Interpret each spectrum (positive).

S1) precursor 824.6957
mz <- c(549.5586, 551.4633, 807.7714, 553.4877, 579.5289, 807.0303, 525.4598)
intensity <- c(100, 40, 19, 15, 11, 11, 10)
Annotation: Ion formula probably C49H94NO8+. A better scan would help confirm this. It comes off at 25.1 min.

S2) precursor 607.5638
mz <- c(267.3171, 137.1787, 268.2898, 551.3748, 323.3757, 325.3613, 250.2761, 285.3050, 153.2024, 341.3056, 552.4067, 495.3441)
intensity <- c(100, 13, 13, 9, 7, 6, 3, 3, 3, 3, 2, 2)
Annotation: Ion formula C39H75O4+; adduct and structure open. A better scan would help confirm this. It comes off at 25.2 min.

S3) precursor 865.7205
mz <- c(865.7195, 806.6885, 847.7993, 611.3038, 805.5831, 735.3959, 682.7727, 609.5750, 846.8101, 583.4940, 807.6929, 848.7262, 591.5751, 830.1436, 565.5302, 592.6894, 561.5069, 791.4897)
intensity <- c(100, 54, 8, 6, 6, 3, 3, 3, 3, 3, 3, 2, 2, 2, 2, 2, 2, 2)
label <- c("C51H97N2O8+ (precursor)", "C49H92NO7+ loss of C2H5NO", NA, NA, NA, NA, NA, NA, NA, "C35H67O6+", NA, NA, NA, NA, NA, NA, NA, NA)
Annotation: Ion formula probably C51H97N2O8+. Another ion of the same compound would help confirm this. It comes off at 25.2 min.

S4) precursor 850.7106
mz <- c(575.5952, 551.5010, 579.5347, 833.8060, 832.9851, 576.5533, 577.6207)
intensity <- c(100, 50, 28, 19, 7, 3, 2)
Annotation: Ion formula probably C51H96NO8+. A better scan would help confirm this. It comes off at 25.2 min.

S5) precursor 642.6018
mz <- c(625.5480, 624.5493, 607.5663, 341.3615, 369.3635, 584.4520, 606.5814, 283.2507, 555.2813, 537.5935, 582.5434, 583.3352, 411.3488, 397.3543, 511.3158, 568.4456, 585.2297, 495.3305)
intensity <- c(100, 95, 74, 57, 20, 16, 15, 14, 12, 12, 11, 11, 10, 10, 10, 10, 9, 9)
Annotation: Ion formula probably C39H80NO5+. It comes off at 25.2 min.

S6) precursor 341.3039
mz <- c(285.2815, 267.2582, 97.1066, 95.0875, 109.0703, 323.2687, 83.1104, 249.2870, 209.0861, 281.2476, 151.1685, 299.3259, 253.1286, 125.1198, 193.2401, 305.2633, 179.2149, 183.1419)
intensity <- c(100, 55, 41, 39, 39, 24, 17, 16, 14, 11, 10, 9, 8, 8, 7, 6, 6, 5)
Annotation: Ion formula probably C21H41O3+. Much of the strong signal is not assigned to this ion. It comes off at 25.3 min.

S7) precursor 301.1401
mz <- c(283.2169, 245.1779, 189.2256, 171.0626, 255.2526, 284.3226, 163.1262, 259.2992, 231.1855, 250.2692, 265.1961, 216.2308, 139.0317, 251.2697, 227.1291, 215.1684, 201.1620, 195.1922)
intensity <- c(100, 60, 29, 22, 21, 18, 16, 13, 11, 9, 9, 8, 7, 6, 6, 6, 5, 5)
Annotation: Ion formula C16H22NaO4+; adduct and structure open. Another ion of the same compound would help confirm this. It comes off at 25.5 min.

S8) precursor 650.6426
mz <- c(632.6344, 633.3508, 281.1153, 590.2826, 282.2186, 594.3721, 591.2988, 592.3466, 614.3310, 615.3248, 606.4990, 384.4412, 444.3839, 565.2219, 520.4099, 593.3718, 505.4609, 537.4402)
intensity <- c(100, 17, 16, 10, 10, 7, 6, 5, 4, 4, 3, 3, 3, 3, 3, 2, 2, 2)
label <- c("C42H82NO2+ loss of H2O", NA, NA, NA, NA, NA, NA, NA, NA, NA, NA, NA, NA, NA, NA, NA, NA, NA)
Annotation: Likely formula C42H83NO3 ([M+H]+, ion C42H84NO3+). It comes off at 25.5 min.

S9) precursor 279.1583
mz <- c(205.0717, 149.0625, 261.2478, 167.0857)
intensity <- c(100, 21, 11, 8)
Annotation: Ion formula C16H23O4+; adduct and structure open. A better scan would help confirm this. Much of the strong signal is not assigned to this ion. It comes off at 25.6 min.

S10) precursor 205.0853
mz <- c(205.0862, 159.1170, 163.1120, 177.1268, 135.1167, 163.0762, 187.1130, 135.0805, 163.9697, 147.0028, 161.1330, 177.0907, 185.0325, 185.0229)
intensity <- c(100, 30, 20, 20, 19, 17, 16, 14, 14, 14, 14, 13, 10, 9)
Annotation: Ion formula probably C12H13O3+. A better scan would help confirm this. It comes off at 25.7 min.

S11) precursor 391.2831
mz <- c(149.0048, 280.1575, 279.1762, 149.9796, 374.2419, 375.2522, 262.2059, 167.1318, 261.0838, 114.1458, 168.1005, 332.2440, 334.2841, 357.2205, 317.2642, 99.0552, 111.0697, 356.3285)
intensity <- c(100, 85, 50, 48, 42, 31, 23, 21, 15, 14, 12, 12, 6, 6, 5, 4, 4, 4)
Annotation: Ion formula probably C24H39O4+. A better scan would help confirm this. Much of the strong signal is not assigned to this ion. It comes off at 25.8 min.

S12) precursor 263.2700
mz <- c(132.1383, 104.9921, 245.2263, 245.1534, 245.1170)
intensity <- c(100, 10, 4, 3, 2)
label <- c("C7H18NO+", NA, NA, NA, NA)
Annotation: Ion formula probably C14H35N2O2+. It comes off at 25.8 min.

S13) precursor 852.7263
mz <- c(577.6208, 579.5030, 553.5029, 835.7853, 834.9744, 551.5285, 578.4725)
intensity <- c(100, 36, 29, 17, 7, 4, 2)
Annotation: Ion formula C51H98NO8+; adduct and structure open. A better scan would help confirm this. It comes off at 25.8 min.

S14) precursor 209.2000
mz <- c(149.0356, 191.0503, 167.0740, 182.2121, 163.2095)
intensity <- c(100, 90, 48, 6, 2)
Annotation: Ion formula probably C13H25N2+. A better scan would help confirm this. Much of the strong signal is not assigned to this ion. It comes off at 25.8 min.

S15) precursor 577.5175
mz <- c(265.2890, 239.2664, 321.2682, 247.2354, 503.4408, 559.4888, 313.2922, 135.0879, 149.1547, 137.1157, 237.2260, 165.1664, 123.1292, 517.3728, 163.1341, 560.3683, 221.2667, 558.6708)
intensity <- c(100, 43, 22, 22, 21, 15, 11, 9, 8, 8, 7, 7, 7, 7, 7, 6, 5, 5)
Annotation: Ion formula probably C37H69O4+. It comes off at 25.8 min.

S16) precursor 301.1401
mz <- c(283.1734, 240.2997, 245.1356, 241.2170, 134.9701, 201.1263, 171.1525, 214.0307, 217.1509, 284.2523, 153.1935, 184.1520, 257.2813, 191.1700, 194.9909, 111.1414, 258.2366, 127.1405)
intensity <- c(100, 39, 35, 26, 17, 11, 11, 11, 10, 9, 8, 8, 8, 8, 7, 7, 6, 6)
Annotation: Ion formula probably C16H22NaO4+. A better scan would help confirm this. It comes off at 25.8 min.

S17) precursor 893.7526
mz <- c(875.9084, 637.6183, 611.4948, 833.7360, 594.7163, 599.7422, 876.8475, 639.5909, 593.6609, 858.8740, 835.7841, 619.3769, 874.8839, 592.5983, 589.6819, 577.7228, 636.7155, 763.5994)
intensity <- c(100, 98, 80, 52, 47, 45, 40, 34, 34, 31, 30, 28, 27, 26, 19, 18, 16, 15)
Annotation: Ion formula C53H101N2O8+; adduct and structure open. Another ion of the same compound would help confirm this. It comes off at 25.9 min.

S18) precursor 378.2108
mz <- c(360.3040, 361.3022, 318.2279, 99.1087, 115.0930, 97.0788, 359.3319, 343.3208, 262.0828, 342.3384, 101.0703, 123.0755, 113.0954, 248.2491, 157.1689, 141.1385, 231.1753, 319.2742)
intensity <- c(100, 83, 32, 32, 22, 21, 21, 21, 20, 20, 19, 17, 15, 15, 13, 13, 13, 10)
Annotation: By mass alone: 141.1385 C8H17N2+, 101.0703 C4H9N2O+. It comes off at 26.1 min.

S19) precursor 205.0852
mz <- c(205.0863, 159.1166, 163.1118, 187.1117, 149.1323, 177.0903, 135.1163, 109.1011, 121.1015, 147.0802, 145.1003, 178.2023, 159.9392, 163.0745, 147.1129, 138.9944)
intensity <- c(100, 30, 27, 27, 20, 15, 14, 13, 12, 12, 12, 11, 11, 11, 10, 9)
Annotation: Ion formula probably C12H13O3+. A better scan would help confirm this. It comes off at 26.1 min.

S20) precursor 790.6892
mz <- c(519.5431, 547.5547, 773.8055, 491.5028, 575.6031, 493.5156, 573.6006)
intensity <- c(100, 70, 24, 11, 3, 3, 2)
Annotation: Ion formula probably C49H92NO6+. A better scan would help confirm this. It comes off at 26.1 min.

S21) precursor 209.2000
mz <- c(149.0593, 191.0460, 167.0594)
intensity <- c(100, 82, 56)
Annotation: Likely siloxane background ion. A better scan would help confirm this. It comes off at 26.2 min.

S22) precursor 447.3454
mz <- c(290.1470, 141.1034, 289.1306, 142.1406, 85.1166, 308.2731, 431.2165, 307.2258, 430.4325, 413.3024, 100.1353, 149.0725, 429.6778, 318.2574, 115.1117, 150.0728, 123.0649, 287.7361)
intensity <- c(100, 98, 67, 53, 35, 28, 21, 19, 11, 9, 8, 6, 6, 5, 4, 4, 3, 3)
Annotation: Ion formula probably C28H47O4+. Much of the strong signal is not assigned to this ion. It comes off at 26.3 min.

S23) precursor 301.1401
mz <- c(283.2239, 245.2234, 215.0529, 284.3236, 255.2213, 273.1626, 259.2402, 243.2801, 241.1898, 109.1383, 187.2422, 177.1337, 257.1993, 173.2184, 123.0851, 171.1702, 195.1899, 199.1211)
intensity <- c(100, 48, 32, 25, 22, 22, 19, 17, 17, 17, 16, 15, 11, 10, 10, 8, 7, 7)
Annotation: Ion formula probably C16H22NaO4+. A better scan would help confirm this. It comes off at 26.4 min.

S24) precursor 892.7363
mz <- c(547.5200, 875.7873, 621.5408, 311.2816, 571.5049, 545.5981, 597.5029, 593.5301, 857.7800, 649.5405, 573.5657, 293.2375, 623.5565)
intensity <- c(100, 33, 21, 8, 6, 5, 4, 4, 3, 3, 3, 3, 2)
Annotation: Ion formula C57H98NO6+; adduct and structure open. A better scan would help confirm this. It comes off at 26.4 min.

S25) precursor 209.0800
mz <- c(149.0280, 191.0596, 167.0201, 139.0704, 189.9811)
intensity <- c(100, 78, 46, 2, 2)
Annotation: Ion formula probably C11H13O4+. Much of the strong signal is not assigned to this ion. It comes off at 26.6 min.

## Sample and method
Source: Homo sapiens
Acquired on: LTQ Orbitrap Velos
Preparation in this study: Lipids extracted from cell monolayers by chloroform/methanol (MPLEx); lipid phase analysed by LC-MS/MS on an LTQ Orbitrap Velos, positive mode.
Study design: Human hepatocarcinoma cells (Huh7) were infected with Ebola virus or mock-treated and sampled over a 0-72 h time course for lipidomics. The design compares infected cells with time-matched mock controls.
This injection: extract: chloroform/methanol lipid phase (MPLEx); time: 8 h; treatment: mock infection (no virus); material: hepatocarcinoma cell line cells; method: lipidomics LC-MS/MS positive mode, LTQ Orbitrap Velos
Dataset: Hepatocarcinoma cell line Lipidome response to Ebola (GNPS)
